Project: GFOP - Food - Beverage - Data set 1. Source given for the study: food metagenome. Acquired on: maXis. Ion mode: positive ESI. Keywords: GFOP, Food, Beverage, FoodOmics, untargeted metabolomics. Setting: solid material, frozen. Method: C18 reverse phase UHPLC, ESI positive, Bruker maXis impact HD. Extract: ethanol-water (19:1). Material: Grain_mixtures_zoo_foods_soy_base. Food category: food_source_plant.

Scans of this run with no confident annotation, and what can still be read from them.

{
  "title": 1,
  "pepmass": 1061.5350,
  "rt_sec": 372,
  "peak_list": {"101.0232": [1, "C4H5O3+"], "127.0381": [5, "C6H7O3+"], "145.0480": 6, "147.0650": [2, "C6H11O4+"], "217.1961": [1, "C16H25+"], "301.0864": [2, "C20H13O3+"], "302.0939": 1, "405.3493": 2, "415.1209": 1, "423.3613": 6, "424.3739": 3, "441.3750": 2, "459.1099": 1, "477.1220": 27, "478.1227": 5, "548.2369": 1, "567.4071": 1, "607.3886": 1, "768.9222": 1, "841.4533": 2, "933.4485": 2, "1059.5132": 1, "1061.5317": [100, "C53H82NaO20+ (precursor)"]}
}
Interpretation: [M+Na]+ of C53H82O20; a weak lead is 3-Rha(1-2)Ara(1-2)GluA-22-DDMP Soyasaponenol B (NMR), CC1=C(O)C(=O)CC(OC2CC(C)(C)CC3C4=CCC5C6(C)CCC(OC7OC(C(=O)O)C(O)C(O)C7OC7OCC(O)C(O)C7OC7OC(C)C(O)C(O)C7O)C(C)(CO)C6CCC5(C)C4(C)CCC23C)O1 or something close to it.
Ranked candidates for C53H82O20 [M+Na]+: 3-Rha(1-2)Ara(1-2)GluA-22-DDMP Soyasaponenol B (NMR), CC1=C(O)C(=O)CC(OC2CC(C)(C)CC3C4=CCC5C6(C)CCC(OC7OC(C(=O)O)C(O)C(O)C7OC7OCC(O)C(O)C7OC7OC(C)C(O)C(O)C7O)C(C)(CO)C6CCC5(C)C4(C)CCC23C)O1 (41%) | something else (59%)

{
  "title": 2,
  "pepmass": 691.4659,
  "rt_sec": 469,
  "peak_list": {"184.0728": [100, "C5H15NO4P+"], "185.0771": 12, "513.3470": 3, "691.4694": [13, "C35H68N2O9P+ (precursor)"]}
}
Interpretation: Ion formula probably C35H68N2O9P+. Another ion of the same compound would help confirm this.

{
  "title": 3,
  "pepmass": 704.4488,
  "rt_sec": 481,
  "peak_list": {"125.0012": 4, "184.0726": [100, "C5H15NO4P+"], "561.4896": 19, "563.4319": [8, "C34H59O6+ (C2H8NO4P lost)"], "704.4477": [13, "C36H67NO10P+ (precursor)"]}
}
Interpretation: Ion formula probably C36H67NO10P+.

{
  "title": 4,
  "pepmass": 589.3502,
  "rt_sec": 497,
  "peak_list": {"95.0865": 5, "109.1016": [20, "C8H13+"], "110.1026": 4, "119.0847": [7, "C9H11+"], "123.1175": [7, "C9H15+"], "137.1316": [4, "C10H17+"], "155.0093": [10, "C3H8O5P+"], "155.1080": 7, "161.1392": 3, "173.1164": [12, "C9H17O3+"], "229.1429": [14, "C12H21O4+"], "230.1505": 4, "263.2391": 13, "337.2750": [6, "C21H37O3+"], "491.2797": 4, "491.3727": [100, "C30H51O5+ (H3PO4 lost)"], "492.3756": 31, "493.3813": 6}
}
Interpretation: Tentatively the lipid PA 27:3;O (C30H53O9P, [M+H]+).

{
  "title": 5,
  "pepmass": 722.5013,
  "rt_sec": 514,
  "peak_list": {"184.0293": 3, "184.0730": [100, "C5H15NO4P+"], "185.0784": 4, "283.0181": 11, "393.2463": 3, "467.3722": [6, "C28H51O5+"], "507.4003": [6, "C31H55O5+"], "508.4041": 5, "589.4799": 5, "590.4857": 3, "690.4707": [17, "C36H69NO9P+ (CH4O lost)"], "691.4736": 11, "692.4785": 3, "719.4337": 4}
}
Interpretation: C37H73NO10P+; most likely C37H72NO10P as [M+H]+. No structure assigned.

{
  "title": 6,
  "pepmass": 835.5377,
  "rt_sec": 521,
  "peak_list": {"95.0860": 2, "109.1007": 2, "123.1162": 2, "137.1338": 1, "184.0727": [17, "C9H12O4+•"], "237.2210": 1, "239.2354": [4, "C16H31O+"], "245.2271": 1, "263.2355": [4, "C18H31O+"], "283.0177": 3, "313.2748": 2, "337.2702": 2, "573.4876": 2, "575.5038": [100, "C37H67O4+"], "576.5071": 42, "577.5112": 9, "578.5183": 1, "655.4927": 3, "779.4809": 2}
}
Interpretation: Tentatively the lipid PI 34:2 (C43H79O13P, [M+H]+).

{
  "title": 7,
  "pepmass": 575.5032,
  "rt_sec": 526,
  "peak_list": {"81.0701": [11, "C6H9+"], "83.0880": 3, "85.1009": [5, "C6H13+"], "93.0695": [8, "C7H9+"], "95.0854": [11, "C7H11+"], "97.1008": [3, "C7H13+"], "105.0661": 3, "109.1007": [13, "C8H13+"], "123.1165": [16, "C9H15+"], "135.1184": 6, "137.1335": 8, "147.1185": 5, "149.1320": [6, "C11H17+"], "151.1468": [4, "C11H19+"], "161.1299": 8, "175.1478": [5, "C13H19+"], "239.2375": [16, "C16H31O+"], "245.2275": 3, "263.2359": [15, "C18H31O+"], "264.2431": 3, "575.5020": [100, "C37H67O4+ (precursor)"]}
}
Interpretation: C37H67O4+; most likely C37H68O5 as [M+H-H2O]+. No structure assigned.

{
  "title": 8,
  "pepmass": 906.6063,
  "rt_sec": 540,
  "peak_list": {"121.0992": 1, "152.0684": 3, "170.0793": 1, "184.0754": 1, "188.0925": [5, "C8H14NO4+"], "189.0894": 1, "206.1047": 3, "207.1080": 1, "220.0356": 4, "247.2416": 2, "250.0445": 2, "265.2503": [4, "C18H33O+"], "268.0533": 2, "286.0665": 4, "286.9919": 1, "304.0786": [4, "C8H19NO9P+"], "339.2875": 3, "558.3015": 1, "575.4986": 2, "576.5054": 2, "599.5068": 1, "601.5175": [12, "C39H69O4+"], "602.5268": [5, "C35H73NO4P+"], "603.5347": [100, "C39H71O4+"], "604.5385": 48, "605.5430": 10, "606.5411": 2, "822.5703": 5, "823.5738": 4, "870.5941": 4, "871.5916": 1, "888.5880": 1, "904.5736": 1, "906.6089": [5, "C47H89NO13P+ (precursor)"]}
}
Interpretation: [M+H]+ of C47H88NO13P; a weak lead is CCCCCC=CCC=CCCCCCCCC(=O)OC(COC(=O)CCCCCCCCCCCCCCCCC)COP(=O)(O)OCCNCC1(O)OCC(O)C(O)C1O or something close to it.
Ranked candidates for C47H88NO13P [M+H]+: CCCCCC=CCC=CCCCCCCCC(=O)OC(COC(=O)CCCCCCCCCCCCCCCCC)COP(=O)(O)OCCNCC1(O)OCC(O)C(O)C1O (29%) | something else (71%)
